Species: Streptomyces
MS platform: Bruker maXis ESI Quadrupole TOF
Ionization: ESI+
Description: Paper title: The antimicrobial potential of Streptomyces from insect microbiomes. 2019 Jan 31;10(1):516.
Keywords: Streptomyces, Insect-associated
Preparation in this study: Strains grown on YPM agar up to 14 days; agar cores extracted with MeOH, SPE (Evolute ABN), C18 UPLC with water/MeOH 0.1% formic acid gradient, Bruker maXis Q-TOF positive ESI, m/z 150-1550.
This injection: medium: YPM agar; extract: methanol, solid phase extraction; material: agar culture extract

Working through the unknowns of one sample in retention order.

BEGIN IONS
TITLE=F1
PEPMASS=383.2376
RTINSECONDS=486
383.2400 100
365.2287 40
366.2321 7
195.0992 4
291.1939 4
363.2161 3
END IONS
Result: Losses from the precursor: H2O to 365.2287. Candidate ion formulas, none certain: C19H36NaO6+ (82% of fragment height). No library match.

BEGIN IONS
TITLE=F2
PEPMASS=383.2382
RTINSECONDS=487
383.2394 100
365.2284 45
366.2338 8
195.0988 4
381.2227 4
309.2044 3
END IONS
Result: Losses from the precursor: H2O to 365.2284. Candidate ion formulas, none certain: C16H35N2O8+ (100% of fragment height). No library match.

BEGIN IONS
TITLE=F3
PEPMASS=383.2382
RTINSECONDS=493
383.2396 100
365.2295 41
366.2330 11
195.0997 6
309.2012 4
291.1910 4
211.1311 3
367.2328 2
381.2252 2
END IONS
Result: Losses from the precursor: H2O to 365.2295. Candidate ion formulas, none certain: C16H35N2O8+ (93% of fragment height). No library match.

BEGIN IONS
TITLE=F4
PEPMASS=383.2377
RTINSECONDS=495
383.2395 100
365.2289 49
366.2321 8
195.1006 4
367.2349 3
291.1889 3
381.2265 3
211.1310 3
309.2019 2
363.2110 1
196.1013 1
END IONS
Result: Losses from the precursor: H2O to 365.2289. Candidate ion formulas, none certain: C16H35N2O8+ (79% of fragment height). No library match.

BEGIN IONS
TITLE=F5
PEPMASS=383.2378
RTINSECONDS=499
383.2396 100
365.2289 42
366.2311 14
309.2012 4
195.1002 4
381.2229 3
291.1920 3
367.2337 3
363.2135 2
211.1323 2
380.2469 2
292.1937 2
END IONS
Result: Losses from the precursor: H2O to 365.2289. Candidate ion formulas, none certain: C20H35N2O3S+ (88% of fragment height). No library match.

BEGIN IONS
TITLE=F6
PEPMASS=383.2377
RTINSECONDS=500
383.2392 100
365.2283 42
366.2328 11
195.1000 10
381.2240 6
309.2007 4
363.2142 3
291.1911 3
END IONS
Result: Losses from the precursor: H2O to 365.2283. Candidate ion formulas, none certain: C16H35N2O8+ (100% of fragment height). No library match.

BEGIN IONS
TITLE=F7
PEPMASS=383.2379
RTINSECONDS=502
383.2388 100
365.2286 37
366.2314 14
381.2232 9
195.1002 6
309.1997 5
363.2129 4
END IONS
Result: Losses from the precursor: H2O to 365.2286. Candidate ion formulas, none certain: C20H35N2O3S+ (100% of fragment height). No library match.

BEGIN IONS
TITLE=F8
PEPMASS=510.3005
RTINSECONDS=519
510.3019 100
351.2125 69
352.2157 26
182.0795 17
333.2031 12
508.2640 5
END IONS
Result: Candidate ion formulas, none certain: C25H45NNaO8+ (90% of fragment height). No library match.

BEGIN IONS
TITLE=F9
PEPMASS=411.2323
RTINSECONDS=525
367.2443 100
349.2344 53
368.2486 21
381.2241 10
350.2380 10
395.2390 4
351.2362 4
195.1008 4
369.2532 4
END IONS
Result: Losses from the precursor: CO2 to 367.2443. Candidate ion formulas, none certain: C17H35N2O9+ (73% of fragment height). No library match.

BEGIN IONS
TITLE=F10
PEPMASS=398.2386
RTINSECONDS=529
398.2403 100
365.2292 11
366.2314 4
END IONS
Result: Composition C21H33N3NaO3+; not identified further. This ion alone may not settle the call.

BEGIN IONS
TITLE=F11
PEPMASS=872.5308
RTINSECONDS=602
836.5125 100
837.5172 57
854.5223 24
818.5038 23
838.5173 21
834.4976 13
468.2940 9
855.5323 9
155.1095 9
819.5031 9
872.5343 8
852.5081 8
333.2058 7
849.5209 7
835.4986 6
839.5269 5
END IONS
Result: Losses from the precursor: H2O to 854.5223, 2 H2O to 836.5125, 3 H2O to 818.5038. Formula: undetermined. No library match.

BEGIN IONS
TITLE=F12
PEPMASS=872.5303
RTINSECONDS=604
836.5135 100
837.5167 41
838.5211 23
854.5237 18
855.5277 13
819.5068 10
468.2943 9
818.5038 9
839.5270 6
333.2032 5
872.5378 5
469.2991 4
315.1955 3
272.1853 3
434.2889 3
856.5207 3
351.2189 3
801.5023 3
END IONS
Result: Losses from the precursor: H2O to 854.5237, 2 H2O to 836.5135. Formula: undetermined. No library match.

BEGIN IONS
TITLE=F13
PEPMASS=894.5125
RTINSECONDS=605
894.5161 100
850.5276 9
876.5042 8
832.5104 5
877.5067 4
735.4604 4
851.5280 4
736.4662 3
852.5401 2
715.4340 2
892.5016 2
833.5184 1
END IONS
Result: Losses from the precursor: H2O to 876.5042, CO2 to 850.5276. Formula: undetermined. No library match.

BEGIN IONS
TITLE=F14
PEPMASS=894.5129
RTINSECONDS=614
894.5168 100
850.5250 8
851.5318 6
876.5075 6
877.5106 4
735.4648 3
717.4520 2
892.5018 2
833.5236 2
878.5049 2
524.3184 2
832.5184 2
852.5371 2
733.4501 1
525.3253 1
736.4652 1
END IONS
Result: Losses from the precursor: H2O to 876.5075, CO2 to 850.5250. Formula: undetermined. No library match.

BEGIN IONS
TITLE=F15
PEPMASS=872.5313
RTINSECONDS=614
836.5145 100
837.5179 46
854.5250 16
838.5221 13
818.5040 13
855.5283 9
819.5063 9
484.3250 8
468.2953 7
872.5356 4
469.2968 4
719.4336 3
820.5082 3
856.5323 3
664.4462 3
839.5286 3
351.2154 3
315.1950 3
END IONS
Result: Losses from the precursor: H2O to 854.5250, 2 H2O to 836.5145, 3 H2O to 818.5040. Formula: undetermined. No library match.

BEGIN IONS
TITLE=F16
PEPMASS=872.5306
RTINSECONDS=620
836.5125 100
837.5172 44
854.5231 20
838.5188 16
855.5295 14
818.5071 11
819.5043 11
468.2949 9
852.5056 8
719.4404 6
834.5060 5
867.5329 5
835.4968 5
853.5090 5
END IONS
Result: Losses from the precursor: H2O to 854.5231, 2 H2O to 836.5125, 3 H2O to 818.5071. Formula: undetermined. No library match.

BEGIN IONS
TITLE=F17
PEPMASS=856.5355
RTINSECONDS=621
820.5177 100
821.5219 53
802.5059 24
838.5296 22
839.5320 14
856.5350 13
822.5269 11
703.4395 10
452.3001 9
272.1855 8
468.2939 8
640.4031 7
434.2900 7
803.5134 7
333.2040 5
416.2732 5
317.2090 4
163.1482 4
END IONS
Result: Losses from the precursor: H2O to 838.5296, 2 H2O to 820.5177, 3 H2O to 802.5059. Formula: undetermined. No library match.

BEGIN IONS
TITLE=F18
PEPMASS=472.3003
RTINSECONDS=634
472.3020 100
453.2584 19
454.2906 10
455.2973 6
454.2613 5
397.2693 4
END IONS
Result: Tentative composition C26H43NNaO5+.

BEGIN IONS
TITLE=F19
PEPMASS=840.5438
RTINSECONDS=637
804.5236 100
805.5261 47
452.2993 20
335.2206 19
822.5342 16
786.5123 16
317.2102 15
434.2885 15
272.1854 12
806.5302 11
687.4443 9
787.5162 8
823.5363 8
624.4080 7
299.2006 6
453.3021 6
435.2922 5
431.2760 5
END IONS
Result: Losses from the precursor: H2O to 822.5342, 2 H2O to 804.5236, 3 H2O to 786.5123. Formula: undetermined. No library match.

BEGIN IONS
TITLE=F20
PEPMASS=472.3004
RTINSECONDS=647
472.3023 100 precursor
454.2913 16 C26H41NNaO4+
397.2709 11 C24H38NaO3+
455.2972 5
398.2745 3
456.2918 2
END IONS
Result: Tentatively glycodeoxycholic acid, CC(CCC(=O)NCC(=O)O)C1CCC2C3CCC4CC(O)CCC4(C)C3CC(O)C12C (C26H43NO5, [M+Na]+). Class: Steroids and steroid derivatives. (p = 0.68).
Chance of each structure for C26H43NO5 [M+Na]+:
glycodeoxycholic acid, CC(CCC(=O)NCC(=O)O)C1CCC2C3CCC4CC(O)CCC4(C)C3CC(O)C12C: 0.68
Glycoursodeoxycholic acid, CC(CCC(=O)NCC(=O)O)C1CCC2C3C(O)CC4CC(O)CCC4(C)C3CCC12C: 0.04
Glycohyodeoxycholic acid, CC(CCC(=O)NCC(=O)O)C1CCC2C3CC(O)C4CC(O)CCC4(C)C3CCC12C: 0.04
none of these: 0.24

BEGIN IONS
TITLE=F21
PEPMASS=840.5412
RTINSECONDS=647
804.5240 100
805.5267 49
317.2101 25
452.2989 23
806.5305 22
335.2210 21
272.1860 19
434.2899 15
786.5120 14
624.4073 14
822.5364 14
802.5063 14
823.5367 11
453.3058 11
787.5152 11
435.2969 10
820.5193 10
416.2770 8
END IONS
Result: Losses from the precursor: H2O to 822.5364, 2 H2O to 804.5240, 3 H2O to 786.5120. Formula: undetermined. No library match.

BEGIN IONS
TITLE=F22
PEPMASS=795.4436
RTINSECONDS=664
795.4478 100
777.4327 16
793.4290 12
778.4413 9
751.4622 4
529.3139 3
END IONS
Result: Losses from the precursor: H2O to 777.4327, CO2 to 751.4622. Formula: undetermined. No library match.

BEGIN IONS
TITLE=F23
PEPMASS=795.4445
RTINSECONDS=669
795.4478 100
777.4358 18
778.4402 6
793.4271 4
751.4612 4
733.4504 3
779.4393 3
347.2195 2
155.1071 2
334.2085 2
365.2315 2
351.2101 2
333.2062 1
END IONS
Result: Losses from the precursor: H2O to 777.4358, CO2 to 751.4612. Formula: undetermined. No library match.

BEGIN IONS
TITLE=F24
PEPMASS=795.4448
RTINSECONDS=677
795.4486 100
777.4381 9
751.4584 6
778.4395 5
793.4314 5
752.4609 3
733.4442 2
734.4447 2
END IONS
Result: Losses from the precursor: H2O to 777.4381, CO2 to 751.4584. Formula: undetermined. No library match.

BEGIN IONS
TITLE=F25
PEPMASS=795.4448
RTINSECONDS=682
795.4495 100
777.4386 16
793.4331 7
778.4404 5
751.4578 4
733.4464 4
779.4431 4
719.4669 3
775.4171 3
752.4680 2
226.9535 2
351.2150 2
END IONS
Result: Losses from the precursor: H2O to 777.4386, CO2 to 751.4578. Formula: undetermined. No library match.
